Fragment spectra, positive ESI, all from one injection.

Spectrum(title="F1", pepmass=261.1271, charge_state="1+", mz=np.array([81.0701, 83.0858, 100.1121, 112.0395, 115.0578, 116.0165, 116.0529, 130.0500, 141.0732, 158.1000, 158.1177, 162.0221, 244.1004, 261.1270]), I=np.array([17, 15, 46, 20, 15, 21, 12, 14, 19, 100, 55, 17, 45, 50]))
[M+H]+ of C11H20N2O3S; a weak lead is 2-[(2-pentyl-1,3-thiazolidine-4-carbonyl)amino]acetic acid, CCCCCC1NC(C(=O)NCC(=O)O)CS1 or something close to it. Likely class: Carboxylic acids and derivatives. Retention time: 188 s.
Assigned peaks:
- 261.1270: C11H21N2O3S+ (precursor)
- 244.1004: C11H18NO3S+
- 162.0221: C5H8NO3S+
- 158.1177: C8H16NO2+
- 158.1000: C8H16NS+
- 141.0732: C8H13S+
- 130.0500: C5H8NO3+
- 116.0529: C5H10NS+
- 116.0165: C4H6NOS+
- 115.0578: C6H11S+
- 112.0395: C5H6NO2+
- 100.1121: C6H14N+
- 83.0858: C6H11+
- 81.0701: C6H9+
Ranked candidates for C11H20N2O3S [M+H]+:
- 2-[(2-pentyl-1,3-thiazolidine-4-carbonyl)amino]acetic acid, CCCCCC1NC(C(=O)NCC(=O)O)CS1 (66%)
- other (34%)

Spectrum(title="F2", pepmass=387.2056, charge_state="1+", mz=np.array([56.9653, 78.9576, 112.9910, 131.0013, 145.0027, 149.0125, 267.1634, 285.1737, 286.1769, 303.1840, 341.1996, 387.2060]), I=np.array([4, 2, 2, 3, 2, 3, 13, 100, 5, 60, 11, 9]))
Losses from the precursor: CH2O2 to 341.1996. Formula candidates: C16H37O6P2+ 0.41; C17H31N4O4S+ 0.30. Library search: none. Retention time: 406 s.

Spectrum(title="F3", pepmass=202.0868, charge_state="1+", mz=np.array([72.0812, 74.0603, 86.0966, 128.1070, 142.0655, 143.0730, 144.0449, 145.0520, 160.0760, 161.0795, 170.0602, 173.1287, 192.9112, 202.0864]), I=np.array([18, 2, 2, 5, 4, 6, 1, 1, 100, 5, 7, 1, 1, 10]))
Best ion formula, uncertain: C12H12NO2+. Retention time: 140 s.
Assigned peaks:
- 202.0864: C12H12NO2+ (precursor)
- 170.0602: C11H8NO+
- 160.0760: C10H10NO+

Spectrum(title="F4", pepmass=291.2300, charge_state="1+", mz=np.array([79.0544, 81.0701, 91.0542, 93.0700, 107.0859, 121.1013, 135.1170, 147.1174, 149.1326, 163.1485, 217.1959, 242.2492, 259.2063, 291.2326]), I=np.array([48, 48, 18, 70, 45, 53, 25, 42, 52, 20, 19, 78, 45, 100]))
Ion formula C19H31O2+; adduct and structure open. Likely class: Fatty Acyls. Retention time: 303 s.
Assigned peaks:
- 291.2326: C19H31O2+ (precursor)
- 259.2063: C18H27O+
- 217.1959: C16H25+
- 163.1485: C12H19+
- 149.1326: C11H17+
- 147.1174: C11H15+
- 135.1170: C10H15+
- 121.1013: C9H13+
- 107.0859: C8H11+
- 93.0700: C7H9+
- 91.0542: C7H7+
- 81.0701: C6H9+
- 79.0544: C6H7+

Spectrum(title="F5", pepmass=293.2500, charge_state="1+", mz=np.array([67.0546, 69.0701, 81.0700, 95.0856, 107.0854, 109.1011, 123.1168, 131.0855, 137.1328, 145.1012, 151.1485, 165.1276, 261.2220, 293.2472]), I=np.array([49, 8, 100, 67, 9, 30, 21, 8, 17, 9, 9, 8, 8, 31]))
Best ion formula, uncertain: C19H33O2+. Retention time: 382 s.
Assigned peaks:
- 293.2472: C19H33O2+ (precursor)
- 261.2220: C18H29O+
- 165.1276: C11H17O+
- 151.1485: C11H19+
- 145.1012: C11H13+
- 137.1328: C10H17+
- 131.0855: C10H11+
- 123.1168: C9H15+
- 109.1011: C8H13+
- 107.0854: C8H11+
- 95.0856: C7H11+
- 81.0700: C6H9+
- 69.0701: C5H9+
- 67.0546: C5H7+

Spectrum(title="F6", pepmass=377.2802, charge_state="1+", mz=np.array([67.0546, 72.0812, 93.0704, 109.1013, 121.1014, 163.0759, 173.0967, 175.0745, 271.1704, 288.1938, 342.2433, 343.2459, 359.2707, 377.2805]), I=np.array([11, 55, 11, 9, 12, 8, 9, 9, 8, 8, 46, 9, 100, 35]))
Ion C22H37N2O3+, likely [M+H]+ of C22H36N2O3; structure open. Retention time: 252 s.
Assigned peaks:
- 377.2805: C22H37N2O3+ (precursor)
- 359.2707: C22H35N2O2+
- 342.2433: C22H32NO2+
- 173.0967: C12H13O+
- 163.0759: C10H11O2+
- 121.1014: C9H13+
- 109.1013: C8H13+
- 93.0704: C7H9+
- 72.0812: C4H10N+
- 67.0546: C5H7+
Ranked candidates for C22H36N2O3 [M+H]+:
- CCC=CC=C1C(=O)C=CC1(O)CCCCCCCC(=O)NCCCCN (in silico) (10%)
- other (90%)

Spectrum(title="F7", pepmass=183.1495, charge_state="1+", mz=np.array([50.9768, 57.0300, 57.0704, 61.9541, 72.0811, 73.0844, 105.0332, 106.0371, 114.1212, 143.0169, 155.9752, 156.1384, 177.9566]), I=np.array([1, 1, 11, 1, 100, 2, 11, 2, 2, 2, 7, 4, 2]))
Ion C10H19N2O+, likely [M+H]+ of C10H18N2O; structure open. This scan alone may not settle the call. Retention time: 192 s.
Assigned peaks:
- 72.0811: C4H10N+
- 57.0704: C4H9+

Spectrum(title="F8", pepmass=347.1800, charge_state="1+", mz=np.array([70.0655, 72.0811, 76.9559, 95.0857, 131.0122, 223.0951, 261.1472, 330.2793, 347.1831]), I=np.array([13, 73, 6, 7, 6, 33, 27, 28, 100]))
Low-mass fragments fit 95.0857 C7H11+, 72.0811 C4H10N+, 70.0655 C4H8N+. Possible markers: 70.0655 (proline immonium). Formula: undetermined. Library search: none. Retention time: 290 s.

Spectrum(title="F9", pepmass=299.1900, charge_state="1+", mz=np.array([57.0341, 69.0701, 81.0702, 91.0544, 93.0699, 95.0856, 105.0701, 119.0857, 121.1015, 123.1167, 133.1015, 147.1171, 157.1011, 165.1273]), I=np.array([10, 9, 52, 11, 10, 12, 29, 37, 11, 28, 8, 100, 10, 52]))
Low-mass fragments fit 147.1171 C11H15+, 133.1015 C10H13+, 123.1167 C9H15+, 121.1015 C9H13+, 119.0857 C9H11+, 105.0701 C8H9+, 95.0856 C7H11+, 93.0699 C7H9+, 91.0544 C7H7+, 81.0702 C6H9+, 69.0701 C5H9+, 57.0341 C3H5O+. Formula: undetermined. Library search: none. Retention time: 275 s.

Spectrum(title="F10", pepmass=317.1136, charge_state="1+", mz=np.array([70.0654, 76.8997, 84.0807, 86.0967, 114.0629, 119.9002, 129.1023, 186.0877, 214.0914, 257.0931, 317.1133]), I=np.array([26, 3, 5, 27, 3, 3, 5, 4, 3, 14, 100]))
Best ion formula, uncertain: C11H22N2NaO5S+. Another ion of the same compound would help confirm this. Retention time: 36 s.
Assigned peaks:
- 317.1133: C11H22N2NaO5S+ (precursor)
- 257.0931: C9H18N2NaO3S+
- 129.1023: C6H13N2O+
- 86.0967: C5H12N+
- 84.0807: C5H10N+
- 70.0654: C4H8N+

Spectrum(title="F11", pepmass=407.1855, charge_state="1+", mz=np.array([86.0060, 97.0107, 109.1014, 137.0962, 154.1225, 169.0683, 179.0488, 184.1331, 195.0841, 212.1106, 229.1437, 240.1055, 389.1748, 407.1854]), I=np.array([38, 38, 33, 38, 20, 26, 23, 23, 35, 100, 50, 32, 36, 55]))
Losses from the precursor: H2O to 389.1748. Low-mass fragments fit 137.0962 C9H13O+, 109.1014 C8H13+. Formula candidates: C17H31N2O7S+ 0.31. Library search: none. Retention time: 168 s.

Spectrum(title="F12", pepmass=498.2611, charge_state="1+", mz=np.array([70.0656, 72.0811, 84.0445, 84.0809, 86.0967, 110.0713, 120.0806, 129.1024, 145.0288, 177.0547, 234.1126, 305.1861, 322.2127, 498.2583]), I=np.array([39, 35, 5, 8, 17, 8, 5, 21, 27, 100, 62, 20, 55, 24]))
[M+H]+ of C27H35N3O6; a weak lead is COc1cc(C=CC(=O)NCCCCN(CCCN)C(=O)C=Cc2ccc(O)c(OC)c2)ccc1O or something close to it. Retention time: 177 s.
Assigned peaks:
- 498.2583: C27H36N3O6+ (precursor)
- 322.2127: C17H28N3O3+
- 305.1861: C17H25N2O3+
- 234.1126: C13H16NO3+
- 177.0547: C10H9O3+
- 145.0288: C9H5O2+
- 129.1024: C6H13N2O+
- 120.0806: C8H10N+
- 110.0713: C5H8N3+
- 86.0967: C5H12N+
- 84.0809: C5H10N+
- 84.0445: C4H6NO+
- 72.0811: C4H10N+
- 70.0656: C4H8N+
Ranked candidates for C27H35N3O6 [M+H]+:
- Di-feruloyl-spermidine, COc1cc(C=CC(=O)NCCCCNCCCNC(=O)C=Cc2ccc(O)c(OC)c2)ccc1O (12%)
- COc1cc(C=CC(=O)NCCCN(CCCCN)C(=O)C=Cc2ccc(O)c(OC)c2)ccc1O (5%)
- COc1cc(C=CC(=O)NCCCCN(CCCN)C(=O)C=Cc2ccc(O)c(OC)c2)ccc1O (4%)
- other (79%)

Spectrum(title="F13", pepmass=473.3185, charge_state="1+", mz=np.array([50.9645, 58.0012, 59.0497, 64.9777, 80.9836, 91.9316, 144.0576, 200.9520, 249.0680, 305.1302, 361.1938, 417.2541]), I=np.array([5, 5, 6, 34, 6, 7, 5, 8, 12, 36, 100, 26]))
Ion C29H46O3P+, likely [M+H]+ of C29H45O3P; structure open. Likely class: Benzene and substituted derivatives. Retention time: 537 s.
Assigned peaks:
- 417.2541: C25H38O3P+
- 361.1938: C21H30O3P+
- 305.1302: C17H22O3P+
- 249.0680: C13H14O3P+
Ranked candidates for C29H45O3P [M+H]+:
- CC(C)(C)c1ccc(OP(C)(=O)Oc2ccc(C(C)(C)C)cc2C(C)(C)C)c(C(C)(C)C)c1 (25%)
- bis(2,4-ditert-butylphenyl) methyl phosphite, COP(Oc1ccc(C(C)(C)C)cc1C(C)(C)C)Oc1ccc(C(C)(C)C)cc1C(C)(C)C (14%)
- Cc1cc(C(C)(C)C)c(OP(O)Oc2ccc(C(C)(C)C)cc2C(C)(C)C)c(C(C)(C)C)c1 (11%)
- other (50%)

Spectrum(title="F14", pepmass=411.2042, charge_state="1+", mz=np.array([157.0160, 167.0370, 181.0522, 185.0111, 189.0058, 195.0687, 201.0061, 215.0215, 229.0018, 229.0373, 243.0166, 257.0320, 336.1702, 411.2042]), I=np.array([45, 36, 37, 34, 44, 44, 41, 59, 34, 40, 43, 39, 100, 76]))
Reads as metal adduct ion. Retention time: 433 s.

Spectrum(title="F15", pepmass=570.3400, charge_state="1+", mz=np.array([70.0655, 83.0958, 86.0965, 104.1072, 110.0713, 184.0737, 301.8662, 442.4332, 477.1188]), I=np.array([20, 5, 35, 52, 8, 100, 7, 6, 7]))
A weak lead: LPC 18:1;O3, C26H52NO10P, [M+H]+. Retention time: 222 s.
Assigned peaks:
- 184.0737: C5H15NO4P+
- 104.1072: C5H14NO+
- 86.0965: C5H12N+
- 70.0655: C4H8N+

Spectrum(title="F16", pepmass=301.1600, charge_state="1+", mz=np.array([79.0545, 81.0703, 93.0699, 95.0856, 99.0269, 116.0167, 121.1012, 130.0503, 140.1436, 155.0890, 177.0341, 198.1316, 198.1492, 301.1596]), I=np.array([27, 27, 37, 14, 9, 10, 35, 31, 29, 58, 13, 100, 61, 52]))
Best ion formula, uncertain: C14H25N2O3S+. Retention time: 272 s.
Assigned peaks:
- 301.1596: C14H25N2O3S+ (precursor)
- 198.1492: C11H20NO2+
- 198.1316: C11H20NS+
- 177.0341: C5H9N2O3S+
- 155.0890: C9H15S+
- 140.1436: C9H18N+
- 130.0503: C5H8NO3+
- 121.1012: C9H13+
- 116.0167: C4H6NOS+
- 99.0269: C5H7S+
- 95.0856: C7H11+
- 93.0699: C7H9+
- 81.0703: C6H9+
- 79.0545: C6H7+
Ranked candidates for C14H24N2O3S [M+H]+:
- CCCCCC=CCC1NC(C(=O)NCC(=O)O)CS1 (in silico) (19%)
- other (81%)

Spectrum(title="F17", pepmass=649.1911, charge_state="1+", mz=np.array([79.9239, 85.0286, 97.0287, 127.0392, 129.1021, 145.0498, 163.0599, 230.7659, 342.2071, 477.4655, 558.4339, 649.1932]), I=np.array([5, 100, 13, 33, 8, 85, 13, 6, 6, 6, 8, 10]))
Low-mass fragments fit 145.0498 C6H9O4+, 127.0392 C6H7O3+, 97.0287 C5H5O2+, 85.0286 C4H5O2+. Formula: undetermined. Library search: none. Retention time: 27 s.

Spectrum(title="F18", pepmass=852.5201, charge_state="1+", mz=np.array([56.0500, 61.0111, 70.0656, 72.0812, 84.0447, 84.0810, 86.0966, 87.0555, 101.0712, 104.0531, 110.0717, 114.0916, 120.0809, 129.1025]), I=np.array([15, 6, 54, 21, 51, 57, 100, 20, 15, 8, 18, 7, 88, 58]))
Low-mass fragments fit 129.1025 C6H13N2O+, 120.0809 C8H10N+, 114.0916 C6H12NO+, 101.0712 C4H9N2O+, 87.0555 C3H7N2O+, 86.0966 C5H12N+, 84.0810 C5H10N+, 84.0447 C4H6NO+, 72.0812 C4H10N+, 70.0656 C4H8N+, 56.0500 C3H6N+. Possible markers: 120.0809 (phenylalanine immonium), 86.0966 (leucine or isoleucine immonium), 84.0810 (lysine or pipecolate immonium). Formula: undetermined. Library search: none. Retention time: 267 s.

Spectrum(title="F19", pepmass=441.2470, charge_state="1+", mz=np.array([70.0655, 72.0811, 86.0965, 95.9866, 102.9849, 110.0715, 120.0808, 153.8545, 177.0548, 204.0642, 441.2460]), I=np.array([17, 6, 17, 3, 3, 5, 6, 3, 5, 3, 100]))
Low-mass fragments fit 120.0808 C8H10N+, 110.0715 C5H8N3+, 86.0965 C5H12N+, 72.0811 C4H10N+, 70.0655 C4H8N+. Possible markers: 120.0808 (phenylalanine immonium), 110.0715 (histidine immonium), 86.0965 (leucine or isoleucine immonium). Formula: undetermined. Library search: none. Retention time: 192 s.

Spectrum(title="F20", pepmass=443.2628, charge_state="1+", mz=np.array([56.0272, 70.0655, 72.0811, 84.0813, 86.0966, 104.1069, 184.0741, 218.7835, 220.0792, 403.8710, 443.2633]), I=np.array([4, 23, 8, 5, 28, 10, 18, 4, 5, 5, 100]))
Low-mass fragments fit 104.1069 C5H14NO+, 86.0966 C5H12N+, 84.0813 C5H10N+, 72.0811 C4H10N+, 70.0655 C4H8N+. Possible markers: 104.1069 (choline), 84.0813 (lysine or pipecolate immonium), 70.0655 (proline immonium). Formula: undetermined. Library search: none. Retention time: 189 s.

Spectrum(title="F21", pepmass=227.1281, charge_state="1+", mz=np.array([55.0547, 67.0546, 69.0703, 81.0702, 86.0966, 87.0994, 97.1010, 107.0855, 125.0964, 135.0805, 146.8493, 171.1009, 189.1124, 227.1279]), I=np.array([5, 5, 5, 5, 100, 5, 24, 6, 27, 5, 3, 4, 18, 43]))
Low-mass fragments fit 125.0964 C8H13O+, 107.0855 C8H11+, 97.1010 C7H13+, 86.0966 C5H12N+, 67.0546 C5H7+, 55.0547 C4H7+. Possible markers: 86.0966 (leucine or isoleucine immonium). Formula: undetermined. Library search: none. Retention time: 178 s.

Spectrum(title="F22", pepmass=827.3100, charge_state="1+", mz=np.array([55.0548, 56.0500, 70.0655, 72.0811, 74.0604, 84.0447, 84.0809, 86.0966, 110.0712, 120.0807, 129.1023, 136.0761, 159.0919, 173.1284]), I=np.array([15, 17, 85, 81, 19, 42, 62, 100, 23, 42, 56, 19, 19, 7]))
Low-mass fragments fit 159.0919 C10H11N2+, 136.0761 C8H10NO+, 129.1023 C6H13N2O+, 120.0807 C8H10N+, 110.0712 C5H8N3+, 86.0966 C5H12N+, 84.0809 C5H10N+, 84.0447 C4H6NO+, 74.0604 C3H8NO+, 72.0811 C4H10N+, 70.0655 C4H8N+, 56.0500 C3H6N+, 55.0548 C4H7+. Possible markers: 159.0919 (tryptophan immonium), 136.0761 (tyrosine immonium), 120.0807 (phenylalanine immonium). Formula: undetermined. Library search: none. Retention time: 282 s.

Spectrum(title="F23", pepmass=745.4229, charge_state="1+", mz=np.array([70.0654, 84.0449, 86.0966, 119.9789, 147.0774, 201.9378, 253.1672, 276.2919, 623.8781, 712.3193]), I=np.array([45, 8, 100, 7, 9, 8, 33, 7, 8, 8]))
Low-mass fragments fit 86.0966 C5H12N+, 84.0449 C4H6NO+, 70.0654 C4H8N+. Possible markers: 86.0966 (leucine or isoleucine immonium), 70.0654 (proline immonium). Formula: undetermined. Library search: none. Retention time: 143 s.

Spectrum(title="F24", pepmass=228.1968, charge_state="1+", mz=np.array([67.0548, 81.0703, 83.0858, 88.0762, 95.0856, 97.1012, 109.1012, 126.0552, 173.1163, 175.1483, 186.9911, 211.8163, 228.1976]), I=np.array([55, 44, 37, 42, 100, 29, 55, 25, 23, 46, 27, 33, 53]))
Ion C13H26NO2+, likely [M+H]+ of C13H25NO2; structure open. Retention time: 271 s.
Assigned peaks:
- 228.1976: C13H26NO2+ (precursor)
- 175.1483: C13H19+
- 109.1012: C8H13+
- 97.1012: C7H13+
- 95.0856: C7H11+
- 88.0762: C4H10NO+
- 83.0858: C6H11+
- 81.0703: C6H9+
- 67.0548: C5H7+

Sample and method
Species: Mus musculus
MS platform: Q Exactive
Run details: extract: methanol-water (1:1); method: reverse phase C18, positive ESI, Q Exactive; material: stomach
Data set: ABX 3D Mouse Plates 1-16
